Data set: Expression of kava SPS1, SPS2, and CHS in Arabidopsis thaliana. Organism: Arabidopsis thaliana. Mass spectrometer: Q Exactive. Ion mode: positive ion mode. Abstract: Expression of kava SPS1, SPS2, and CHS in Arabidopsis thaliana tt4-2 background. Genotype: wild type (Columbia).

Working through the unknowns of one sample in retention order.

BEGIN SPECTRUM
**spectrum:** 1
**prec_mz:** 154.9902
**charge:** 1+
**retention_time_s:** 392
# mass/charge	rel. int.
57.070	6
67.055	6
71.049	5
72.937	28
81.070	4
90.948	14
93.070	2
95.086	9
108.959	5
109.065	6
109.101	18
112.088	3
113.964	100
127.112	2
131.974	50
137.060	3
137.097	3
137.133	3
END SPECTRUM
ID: Reads as inorganic or metal-containing ion. Estimated probability 0.80.

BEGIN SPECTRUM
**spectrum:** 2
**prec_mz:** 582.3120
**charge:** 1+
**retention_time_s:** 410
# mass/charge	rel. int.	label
69.070	24	C5H9+
71.049	20	C4H7O+
79.054	15	C6H7+
81.070	40	C6H9+
119.086	14	C9H11+
129.055	26	C6H9O3+
137.096	33	C9H13O+
143.070	58	C7H11O3+
147.080	15	C10H11O+
161.082	21	C7H13O4+
169.122	27	C10H17O2+
172.109	14
245.154	70	C16H21O2+
267.123	21	C14H19O5+
285.133	30	C14H21O6+
319.190	14	C19H27O4+
337.201	22
385.222	100	C20H33O7+ (C6H15NO6 lost)
END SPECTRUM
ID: Ion formula probably C26H48NO13+. Estimated probability 0.80.

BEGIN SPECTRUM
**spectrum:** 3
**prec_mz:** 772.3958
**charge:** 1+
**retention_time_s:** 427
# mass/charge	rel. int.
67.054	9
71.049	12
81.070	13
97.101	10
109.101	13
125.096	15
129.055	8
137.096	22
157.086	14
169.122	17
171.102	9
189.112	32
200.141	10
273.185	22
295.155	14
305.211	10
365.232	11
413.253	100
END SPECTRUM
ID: By mass alone: 171.102 C9H15O3+, 169.122 C10H17O2+, 157.086 C8H13O3+, 137.096 C9H13O+, 129.055 C6H9O3+, 125.096 C8H13O+, 109.101 C8H13+, 97.101 C7H13+, 81.070 C6H9+, 71.049 C4H7O+, 67.054 C5H7+.
